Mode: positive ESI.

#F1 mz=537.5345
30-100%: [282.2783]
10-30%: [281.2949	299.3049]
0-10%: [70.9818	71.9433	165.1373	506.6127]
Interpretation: [M+H]+ of C34H68N2O2; probably N-[2-(hexadecanoylamino)ethyl]hexadecanamide, CCCCCCCCCCCCCCCC(=O)NCCNC(=O)CCCCCCCCCCCCCCC or a near isomer. Likely class: Fatty Acyls. It comes off at 579 s.
Structure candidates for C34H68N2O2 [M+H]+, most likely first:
  N-[2-(hexadecanoylamino)ethyl]hexadecanamide, CCCCCCCCCCCCCCCC(=O)NCCNC(=O)CCCCCCCCCCCCCCC 0.72
  2-hexyl-N-[2-(2-hexyldecanoylamino)ethyl]decanamide, CCCCCCCCC(CCCCCC)C(=O)NCCNC(=O)C(CCCCCC)CCCCCCCC 0.04
  something else 0.24
Peaks:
  281.2949: C18H37N2+
  282.2783: C18H36NO+
  299.3049: C18H39N2O+

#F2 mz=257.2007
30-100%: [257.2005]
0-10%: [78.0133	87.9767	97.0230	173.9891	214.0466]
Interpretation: Best ion formula, uncertain: C17H25N2+. This ion alone may not settle the call. It comes off at 538 s.

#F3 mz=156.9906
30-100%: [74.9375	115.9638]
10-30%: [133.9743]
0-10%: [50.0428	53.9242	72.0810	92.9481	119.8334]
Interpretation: Likely inorganic or metal-containing ion. It comes off at 578 s.

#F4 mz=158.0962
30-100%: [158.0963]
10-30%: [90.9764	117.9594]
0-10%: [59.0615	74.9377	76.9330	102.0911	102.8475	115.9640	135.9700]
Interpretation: Likely inorganic or metal-containing ion. This scan alone may not settle the call. It comes off at 548 s.

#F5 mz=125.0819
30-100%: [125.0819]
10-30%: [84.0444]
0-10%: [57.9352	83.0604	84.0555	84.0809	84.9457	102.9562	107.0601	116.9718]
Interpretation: Best ion formula, uncertain: C5H9N4+. It comes off at 543 s.

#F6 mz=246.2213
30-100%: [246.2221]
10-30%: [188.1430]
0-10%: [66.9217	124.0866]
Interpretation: Likely formula C17H27N ([M+H]+, ion C17H28N+). It comes off at 552 s.
Peaks:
  188.1430: C13H18N+ (C4H10 lost)
  246.2221: C17H28N+ (precursor)

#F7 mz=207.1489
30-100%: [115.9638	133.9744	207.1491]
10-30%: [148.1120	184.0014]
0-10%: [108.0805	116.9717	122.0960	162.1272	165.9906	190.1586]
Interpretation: Best ion formula, uncertain: C12H19N2O+. This ion alone may not settle the call. It comes off at 556 s.

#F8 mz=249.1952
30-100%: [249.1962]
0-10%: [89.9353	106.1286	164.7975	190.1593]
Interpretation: Best ion formula, uncertain: C15H25N2O+. It comes off at 562 s.

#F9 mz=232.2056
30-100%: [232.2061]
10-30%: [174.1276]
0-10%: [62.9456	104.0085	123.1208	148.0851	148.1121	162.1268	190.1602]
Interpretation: Likely formula C16H25N ([M+H]+, ion C16H26N+). This scan alone may not settle the call. It comes off at 539 s.
Peaks:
  148.1121: C10H14N+ (C6H12 lost)
  162.1268: C11H16N+ (C5H10 lost)
  174.1276: C12H16N+ (C4H10 lost)
  232.2061: C16H26N+ (precursor)

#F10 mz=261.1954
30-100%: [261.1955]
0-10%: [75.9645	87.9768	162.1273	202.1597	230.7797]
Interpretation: Likely formula C16H24N2O ([M+H]+, ion C16H25N2O+). It comes off at 545 s.

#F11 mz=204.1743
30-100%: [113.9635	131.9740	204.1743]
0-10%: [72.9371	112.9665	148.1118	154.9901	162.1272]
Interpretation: Best ion formula, uncertain: C14H22N+. This spectrum alone may not be enough to confirm it. Some main peaks are unassigned, so the spectrum may be mixed. It comes off at 548 s.

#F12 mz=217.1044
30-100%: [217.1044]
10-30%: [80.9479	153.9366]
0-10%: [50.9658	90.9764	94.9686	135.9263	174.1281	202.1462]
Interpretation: Likely inorganic or metal-containing ion. It comes off at 546 s.

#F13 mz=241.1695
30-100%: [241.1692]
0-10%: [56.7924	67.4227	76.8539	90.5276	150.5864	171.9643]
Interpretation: Best ion formula, uncertain: C16H21N2+. This scan alone may not settle the call. It comes off at 572 s.

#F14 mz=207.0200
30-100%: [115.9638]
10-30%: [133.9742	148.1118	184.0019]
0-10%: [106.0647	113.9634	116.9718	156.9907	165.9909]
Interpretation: Likely inorganic or metal-containing ion. This scan alone may not settle the call. It comes off at 548 s.

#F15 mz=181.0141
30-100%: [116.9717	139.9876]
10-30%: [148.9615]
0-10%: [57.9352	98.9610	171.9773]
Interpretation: Likely inorganic or metal-containing ion. It comes off at 570 s.

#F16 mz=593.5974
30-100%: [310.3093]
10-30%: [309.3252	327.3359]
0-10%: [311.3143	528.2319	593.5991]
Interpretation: [M+H]+ of C38H76N2O2; probably CCCCCCCCCCCCCCCCCC(=O)NCCNC(=O)CCCCCCCCCCCCCCCCC or a near isomer. Likely class: Fatty Acyls. It comes off at 575 s.
Structure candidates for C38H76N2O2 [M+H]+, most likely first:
  CCCCCCCCCCCCCCCCCC(=O)NCCNC(=O)CCCCCCCCCCCCCCCCC 0.75
  something else 0.25
Peaks:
  309.3252: C20H41N2+
  310.3093: C20H40NO+
  327.3359: C20H43N2O+
  593.5991: C38H77N2O2+ (precursor)

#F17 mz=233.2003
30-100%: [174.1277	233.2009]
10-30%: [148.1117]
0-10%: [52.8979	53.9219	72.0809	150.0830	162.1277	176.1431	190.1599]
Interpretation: Best ion formula, uncertain: C15H25N2+. This spectrum alone may not be enough to confirm it. It comes off at 537 s.
Peaks:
  72.0809: C4H10N+
  148.1117: C10H14N+ (C5H11N lost)
  162.1277: C11H16N+ (C4H9N lost)
  174.1277: C12H16N+ (C3H9N lost)
  176.1431: C12H18N+ (C3H7N lost)
  233.2009: C15H25N2+ (precursor)

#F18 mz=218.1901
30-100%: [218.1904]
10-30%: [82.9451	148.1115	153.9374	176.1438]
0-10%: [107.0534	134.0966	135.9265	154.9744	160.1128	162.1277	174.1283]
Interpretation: Best ion formula, uncertain: C15H24N+. It comes off at 540 s.
Structure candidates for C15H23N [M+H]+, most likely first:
  3,5,5,8,8-pentamethyl-6,7-dihydronaphthalen-2-amine, Cc1cc2c(cc1N)C(C)(C)CCC2(C)C 0.21
  Myrmicarin 217, CCCc1c(CC)c2n3c1CCC3CCC2 0.15
  something else 0.64
Peaks:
  134.0966: C9H12N+ (C6H12 lost)
  148.1115: C10H14N+ (C5H10 lost)
  160.1128: C11H14N+ (C4H10 lost)
  162.1277: C11H16N+ (C4H8 lost)
  174.1283: C12H16N+ (C3H8 lost)
  176.1438: C12H18N+ (C3H6 lost)
  218.1904: C15H24N+ (precursor)

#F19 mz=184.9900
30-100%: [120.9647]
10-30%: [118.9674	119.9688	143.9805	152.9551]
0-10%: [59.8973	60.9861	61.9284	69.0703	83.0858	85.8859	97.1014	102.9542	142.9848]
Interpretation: Likely inorganic or metal-containing ion. It comes off at 559 s.

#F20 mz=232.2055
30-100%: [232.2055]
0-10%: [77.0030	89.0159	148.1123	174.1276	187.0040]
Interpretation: Likely formula C16H25N ([M+H]+, ion C16H26N+). It comes off at 580 s.
Peaks:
  148.1123: C10H14N+ (C6H12 lost)
  174.1276: C12H16N+ (C4H10 lost)
  232.2055: C16H26N+ (precursor)

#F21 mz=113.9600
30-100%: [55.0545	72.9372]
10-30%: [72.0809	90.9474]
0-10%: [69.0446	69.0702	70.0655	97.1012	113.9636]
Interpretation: Likely inorganic or metal-containing ion. It comes off at 557 s.

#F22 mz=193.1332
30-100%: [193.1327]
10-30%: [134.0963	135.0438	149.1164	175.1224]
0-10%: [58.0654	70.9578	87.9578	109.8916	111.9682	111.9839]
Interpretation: Best ion formula, uncertain: C11H17N2O+. It comes off at 558 s.

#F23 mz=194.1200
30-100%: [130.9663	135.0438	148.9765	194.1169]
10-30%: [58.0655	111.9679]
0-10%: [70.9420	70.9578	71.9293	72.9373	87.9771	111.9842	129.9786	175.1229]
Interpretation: Likely formula C11H15NO2 ([M+H]+, ion C11H16NO2+). It comes off at 544 s.

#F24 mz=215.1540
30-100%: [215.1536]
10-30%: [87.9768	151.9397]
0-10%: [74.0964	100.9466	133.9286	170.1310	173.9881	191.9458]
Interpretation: Likely inorganic or metal-containing ion. It comes off at 556 s.

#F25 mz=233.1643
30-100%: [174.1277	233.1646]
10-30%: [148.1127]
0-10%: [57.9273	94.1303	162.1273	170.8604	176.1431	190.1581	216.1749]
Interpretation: Ion formula C14H21N2O+; adduct and structure open. This scan alone may not settle the call. It comes off at 576 s.
Peaks:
  148.1127: C10H14N+ (C4H7NO lost)
  162.1273: C11H16N+ (C3H5NO lost)
  174.1277: C12H16N+ (C2H5NO lost)
  176.1431: C12H18N+ (C2H3NO lost)
  190.1581: C13H20N+ (HNCO lost)
  233.1646: C14H21N2O+ (precursor)

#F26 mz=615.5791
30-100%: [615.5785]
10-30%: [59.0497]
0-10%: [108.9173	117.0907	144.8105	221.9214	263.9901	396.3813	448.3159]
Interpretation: Ion formula C38H76N2NaO2+; adduct and structure open. This ion alone may not settle the call. It comes off at 577 s.

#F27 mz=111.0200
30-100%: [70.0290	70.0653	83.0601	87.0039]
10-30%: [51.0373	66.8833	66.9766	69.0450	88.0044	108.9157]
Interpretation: Unknown. It comes off at 570 s.

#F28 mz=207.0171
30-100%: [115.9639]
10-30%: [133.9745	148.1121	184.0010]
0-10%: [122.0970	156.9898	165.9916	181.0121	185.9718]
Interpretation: Likely inorganic or metal-containing ion. It comes off at 573 s.

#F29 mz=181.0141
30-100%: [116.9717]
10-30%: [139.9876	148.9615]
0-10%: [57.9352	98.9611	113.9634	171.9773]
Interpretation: Likely inorganic or metal-containing ion. It comes off at 548 s.

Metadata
Source: Rattus
Instrument: Q Exactive
Preparation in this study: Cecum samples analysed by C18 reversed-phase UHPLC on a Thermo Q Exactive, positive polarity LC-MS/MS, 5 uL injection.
Material: cecum
Method: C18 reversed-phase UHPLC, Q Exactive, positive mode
Study: SEED - Rat Cecum
